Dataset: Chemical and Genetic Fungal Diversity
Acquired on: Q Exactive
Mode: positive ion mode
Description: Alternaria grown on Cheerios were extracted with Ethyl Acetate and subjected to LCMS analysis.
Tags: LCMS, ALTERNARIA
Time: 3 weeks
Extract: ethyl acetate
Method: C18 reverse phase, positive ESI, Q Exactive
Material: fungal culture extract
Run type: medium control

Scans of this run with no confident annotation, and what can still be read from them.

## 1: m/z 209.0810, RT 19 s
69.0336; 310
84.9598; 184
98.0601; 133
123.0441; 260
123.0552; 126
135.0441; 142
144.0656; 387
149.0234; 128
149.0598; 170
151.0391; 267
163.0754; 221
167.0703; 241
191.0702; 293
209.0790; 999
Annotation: Losses from the precursor: H2O to 191.0702, C2H2O to 167.0703, CH2O2 to 163.0754, C2H4O2 to 149.0598. Small ions: 123.0441 C7H7O2+, 98.0601 C5H8NO+, 69.0336 C4H5O+. No confident formula. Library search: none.

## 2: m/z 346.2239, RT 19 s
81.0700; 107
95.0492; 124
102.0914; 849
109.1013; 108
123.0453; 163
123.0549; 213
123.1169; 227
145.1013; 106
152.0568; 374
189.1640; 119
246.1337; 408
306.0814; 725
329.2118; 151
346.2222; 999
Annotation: Small ions: 145.1013 C11H13+, 123.1169 C9H15+, 109.1013 C8H13+, 102.0914 C5H12NO+, 95.0492 C6H7O+, 81.0700 C6H9+. No confident formula. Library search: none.

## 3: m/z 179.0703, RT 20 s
95.0492; 239 [C6H7O+]
105.0699; 337 [C8H9+]
107.0492; 170 [C7H7O+]
119.0492; 144 [C8H7O+]
120.0444; 557
133.0649; 553 [C9H9O+]
133.1012; 179
135.0441; 233 [C8H7O2+]
137.0597; 192 [C8H9O2+]
149.0598; 373 [C9H9O2+]
155.9749; 149
157.0179; 999
161.0597; 575 [C10H9O2+]
179.0692; 962 [precursor]
Annotation: Likely formula C10H10O3 ([M+H]+, ion C10H11O3+).

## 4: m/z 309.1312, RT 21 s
96.0444; 190 [C5H6NO+]
99.0443; 59 [C5H7O2+]
123.0553; 260 [C6H7N2O+]
127.0728; 75
136.0619; 443 [C5H6N5+]
139.0727; 305
151.0728; 234
171.0990; 49
183.0992; 62 [C6H11N6O+]
245.0471; 95
268.1042; 78 [C10H14N5O4+]
286.0859; 35
291.1961; 38
309.1313; 999 [precursor]
Annotation: Tentative composition C12H17N6O4+. This scan alone may not settle the call.
Ranked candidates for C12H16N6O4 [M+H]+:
- NECA, CCNC(=O)C1OC(n2cnc3c(N)ncnc32)C(O)C1O: 0.20
- something else: 0.80

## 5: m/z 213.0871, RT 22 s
57.0702; 206 [C4H9+]
85.0648; 53 [C5H9O+]
86.0964; 53
119.0730; 138 [C8H9N+•]
128.9508; 204
132.0570; 233
146.9613; 178
151.0728; 50
165.0659; 999 [C8H9N2O2+]
166.0695; 57
172.0968; 571
177.0659; 76 [C9H9N2O2+]
195.0766; 451 [C9H11N2O3+]
213.0877; 84 [precursor]
Annotation: [M+H]+ of C9H12N2O4; best candidate, uncertain: NC(CO)C(O)c1ccc([N+](=O)[O-])cc1. Class: Benzene and substituted derivatives.
Ranked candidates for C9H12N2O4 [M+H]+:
- NC(CO)C(O)c1ccc([N+](=O)[O-])cc1: 0.65
- something else: 0.35

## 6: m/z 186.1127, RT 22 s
57.0702; 999 [C4H9+]
67.0544; 167 [C5H7+]
70.0652; 133 [C4H8N+]
81.0700; 375 [C6H9+]
85.0285; 500 [C4H5O2+]
85.0649; 130 [C5H9O+]
102.0551; 877 [C4H8NO2+]
102.0914; 945 [C5H12NO+]
109.1013; 178 [C8H13+]
121.1012; 320
123.1169; 120
128.9508; 218
146.9614; 243
167.1066; 194
Annotation: Likely formula C9H15NO3 ([M+H]+, ion C9H16NO3+).
Ranked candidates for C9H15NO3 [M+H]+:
- CC(=O)CC(=O)NC(=O)CC(C)C (in silico): 0.07
- 2-methyl-N-(3-oxobutanoyl)butanamide, CCC(C)C(=O)NC(=O)CC(C)=O: 0.06
- N-(3-oxobutanoyl)pentanamide, CCCCC(=O)NC(=O)CC(C)=O: 0.04
- something else: 0.83

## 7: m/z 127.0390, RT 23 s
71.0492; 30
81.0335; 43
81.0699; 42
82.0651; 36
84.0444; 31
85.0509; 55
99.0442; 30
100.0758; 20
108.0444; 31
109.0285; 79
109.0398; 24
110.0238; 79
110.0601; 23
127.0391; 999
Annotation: The ion is C6H7O3+.

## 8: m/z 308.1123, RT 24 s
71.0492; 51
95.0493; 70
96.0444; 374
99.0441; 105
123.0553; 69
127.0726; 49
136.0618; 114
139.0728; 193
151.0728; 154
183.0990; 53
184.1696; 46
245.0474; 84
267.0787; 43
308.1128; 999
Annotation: Small ions: 136.0618 C5H6N5+, 123.0553 C6H7N2O+, 99.0441 C5H7O2+, 96.0444 C5H6NO+, 95.0493 C6H7O+, 71.0492 C4H7O+. Commonly read as 136.0618 (protonated adenine), though other structures fit. No confident formula. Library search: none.

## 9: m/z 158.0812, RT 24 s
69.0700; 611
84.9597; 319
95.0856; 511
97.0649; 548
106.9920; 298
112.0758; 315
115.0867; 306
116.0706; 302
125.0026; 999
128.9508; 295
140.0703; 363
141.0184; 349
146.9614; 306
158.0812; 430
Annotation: The ion is C7H12NO3+.

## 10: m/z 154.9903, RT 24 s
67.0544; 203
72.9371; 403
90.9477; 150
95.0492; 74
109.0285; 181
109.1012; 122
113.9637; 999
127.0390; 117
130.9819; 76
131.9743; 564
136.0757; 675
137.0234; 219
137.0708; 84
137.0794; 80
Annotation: Probably not a sample metabolite as such: iron adduct ion, FeC4H7N2O+.

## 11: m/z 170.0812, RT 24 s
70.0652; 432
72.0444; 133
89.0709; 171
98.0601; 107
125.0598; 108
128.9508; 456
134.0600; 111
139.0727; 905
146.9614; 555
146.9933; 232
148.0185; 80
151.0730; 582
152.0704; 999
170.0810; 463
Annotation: Tentative composition C8H12NO3+.

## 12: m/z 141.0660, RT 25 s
72.0444; 65 [C3H6NO+]
72.9371; 96
81.0335; 45 [C5H5O+]
81.0700; 45
85.0760; 331 [C4H9N2+]
90.9477; 77
95.0492; 60
95.0855; 87
97.0648; 54
113.0709; 999 [C5H9N2O+]
113.9637; 243
124.0393; 105 [C6H6NO2+]
131.9743; 154
141.0659; 134 [precursor]
Annotation: Likely formula C6H8N2O2 ([M+H]+, ion C6H9N2O2+).

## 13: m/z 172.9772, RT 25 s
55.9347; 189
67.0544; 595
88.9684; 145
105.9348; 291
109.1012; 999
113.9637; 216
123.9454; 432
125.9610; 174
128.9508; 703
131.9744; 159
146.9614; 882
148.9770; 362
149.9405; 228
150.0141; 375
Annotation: Probably not a sample metabolite as such: iron adduct ion, FeC4H7NO3+.

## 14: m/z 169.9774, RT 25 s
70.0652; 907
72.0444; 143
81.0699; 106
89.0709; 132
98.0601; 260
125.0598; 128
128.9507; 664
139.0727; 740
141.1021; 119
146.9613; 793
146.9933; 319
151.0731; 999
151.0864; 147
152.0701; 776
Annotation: Probably not a sample metabolite as such: iron adduct ion, FeC4H6N2O2+. This scan alone may not settle the call.

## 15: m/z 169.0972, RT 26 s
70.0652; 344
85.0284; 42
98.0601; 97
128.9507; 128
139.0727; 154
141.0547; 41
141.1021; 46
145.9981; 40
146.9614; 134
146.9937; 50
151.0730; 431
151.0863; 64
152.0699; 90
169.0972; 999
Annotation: The ion is C8H13N2O2+.

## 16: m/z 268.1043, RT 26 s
95.0856; 13
136.0619; 999 [C5H6N5+]
137.0665; 26
203.0792; 68
205.0809; 159
206.0838; 20
245.0471; 24
268.1049; 82 [precursor]
Annotation: Tentatively Adenosine, Nc1ncnc2c1ncn2C1OC(CO)C(O)C1O or a related isomer (C10H13N5O4, [M+H]+).
Ranked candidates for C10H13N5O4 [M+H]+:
- Adenosine, Nc1ncnc2c1ncn2C1OC(CO)C(O)C1O: 0.47
- 2-(hydroxymethyl)-5-(2-imino-1H-purin-9-yl)oxolane-3,4-diol, N=c1nc2c(c[nH]1)ncn2C1OC(CO)C(O)C1O: 0.04
- something else: 0.49

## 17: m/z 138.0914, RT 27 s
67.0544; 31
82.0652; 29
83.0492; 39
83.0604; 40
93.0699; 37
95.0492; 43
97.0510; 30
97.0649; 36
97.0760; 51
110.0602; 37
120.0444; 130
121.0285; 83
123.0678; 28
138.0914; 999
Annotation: Likely formula C8H11NO ([M+H]+, ion C8H12NO+).

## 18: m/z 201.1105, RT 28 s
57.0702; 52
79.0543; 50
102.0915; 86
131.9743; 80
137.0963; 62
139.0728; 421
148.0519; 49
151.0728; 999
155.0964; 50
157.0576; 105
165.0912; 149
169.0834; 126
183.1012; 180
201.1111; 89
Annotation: Losses from the precursor: CH4O to 169.0834. Small ions: 137.0963 C9H13O+, 57.0702 C4H9+. No confident formula. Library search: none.

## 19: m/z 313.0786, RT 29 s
57.0702; 30
81.0447; 34 [C4H5N2+]
81.0698; 32 [C6H9+]
110.0712; 33 [C5H8N3+]
118.0863; 69 [C5H12NO2+]
122.0713; 784 [C6H8N3+]
123.0798; 110 [C8H11O+]
136.0621; 37
140.0815; 32 [C6H10N3O+]
248.9005; 60
266.9109; 41
294.2159; 29
295.0683; 45 [C12H15N4OS2+]
313.0787; 999 [precursor]
Annotation: Tentative composition C12H17N4O2S2+.

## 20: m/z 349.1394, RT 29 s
71.0492; 134 [C4H7O+]
99.0441; 643 [C5H7O2+]
109.0285; 56 [C6H5O2+]
121.0284; 130 [C7H5O2+]
123.0553; 999 [C6H7N2O+]
135.0441; 45 [C8H7O2+]
136.0618; 68
139.0730; 46
149.0597; 41 [C9H9O2+]
151.0728; 69
153.0547; 40
169.0833; 48
177.0548; 48 [C10H9O3+]
349.1389; 643 [precursor]
Annotation: Tentative composition C17H21N2O6+.

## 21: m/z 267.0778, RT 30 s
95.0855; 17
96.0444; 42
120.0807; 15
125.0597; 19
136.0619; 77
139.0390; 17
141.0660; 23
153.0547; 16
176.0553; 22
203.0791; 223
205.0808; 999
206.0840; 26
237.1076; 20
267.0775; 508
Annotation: The ion is C10H16N2NaO3S+. This ion alone may not settle the call. Much of the strong signal is not assigned to this ion.

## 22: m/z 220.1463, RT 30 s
57.0702; 32 [C4H9+]
80.0262; 182 [C2H7ClN+]
85.0648; 55 [C5H9O+]
90.0550; 116
107.0492; 43
111.0440; 32
120.0575; 579 [C5H11ClN+]
123.1168; 62 [C9H15+]
164.0838; 46 [C7H15ClNO+]
175.0756; 69
202.0869; 40
202.1079; 42
203.0699; 49
220.1468; 999 [precursor]
Annotation: Likely formula C11H22ClNO ([M+H]+, ion C11H23ClNO+).
Ranked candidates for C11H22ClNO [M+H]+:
- CC1(C)CC(O)CC(C)(C)N1CCCl (in silico): 0.18
- something else: 0.82

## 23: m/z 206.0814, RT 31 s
119.0730; 168 [C8H9N+•]
122.0237; 125 [C6H4NO2+]
133.0647; 76 [C9H9O+]
135.0441; 208 [C8H7O2+]
145.0649; 38
148.0391; 39
160.0755; 78 [C10H10NO+]
161.0959; 65
165.0659; 928
166.0691; 39
188.0346; 235
188.0706; 999 [C11H10NO2+]
189.0737; 58
206.0810; 761 [precursor]
Annotation: Likely formula C11H11NO3 ([M+H]+, ion C11H12NO3+).

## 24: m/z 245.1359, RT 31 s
87.0441; 15
104.0706; 14
144.1020; 40
151.0727; 999
152.0773; 26
163.0728; 42 [C6H7N6+]
165.0884; 110 [C6H9N6+]
181.0832; 38
181.0972; 277
182.1008; 16
183.0990; 51
195.0990; 113 [C7H11N6O+]
208.1334; 18
213.1095; 137 [C7H13N6O2+]
Annotation: Tentative composition C8H17N6O3+. This scan alone may not settle the call.
Ranked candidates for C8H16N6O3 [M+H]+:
- COCNc1nc(NCO)nc(NCOC)n1: 0.25
- COCN(COC)c1nc(N)nc(NCO)n1: 0.11
- something else: 0.64

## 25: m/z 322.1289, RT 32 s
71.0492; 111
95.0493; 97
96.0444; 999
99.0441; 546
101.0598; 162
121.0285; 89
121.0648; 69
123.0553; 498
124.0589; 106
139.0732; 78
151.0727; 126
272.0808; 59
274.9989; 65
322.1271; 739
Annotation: Small ions: 123.0553 C6H7N2O+, 121.0648 C8H9O+, 101.0598 C5H9O2+, 99.0441 C5H7O2+, 96.0444 C5H6NO+, 95.0493 C6H7O+, 71.0492 C4H7O+. No confident formula. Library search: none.

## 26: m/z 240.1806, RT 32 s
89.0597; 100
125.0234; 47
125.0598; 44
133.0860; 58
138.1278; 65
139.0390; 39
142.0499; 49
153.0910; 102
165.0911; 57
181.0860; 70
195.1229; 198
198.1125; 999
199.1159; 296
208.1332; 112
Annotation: Tentative composition C10H26NO5+. This scan alone may not settle the call. Much of the strong signal is not assigned to this ion.

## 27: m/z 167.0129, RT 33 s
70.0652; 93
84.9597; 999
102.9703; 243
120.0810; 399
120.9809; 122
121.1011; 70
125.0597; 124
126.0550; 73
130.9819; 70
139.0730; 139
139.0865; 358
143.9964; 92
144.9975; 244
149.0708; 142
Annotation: Probably not a sample metabolite as such: calcium adduct ion, CaC5H7N2O2+. This scan alone may not settle the call.

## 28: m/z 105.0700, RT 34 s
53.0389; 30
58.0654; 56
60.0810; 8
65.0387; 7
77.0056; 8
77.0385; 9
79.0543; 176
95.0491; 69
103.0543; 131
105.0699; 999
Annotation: The ion is C8H9+.

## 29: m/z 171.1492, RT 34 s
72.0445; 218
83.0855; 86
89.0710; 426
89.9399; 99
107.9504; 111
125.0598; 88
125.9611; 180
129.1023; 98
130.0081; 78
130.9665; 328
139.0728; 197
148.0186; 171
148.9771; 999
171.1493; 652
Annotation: Tentative composition C9H19N2O+. Much of the strong signal is not assigned to this ion.
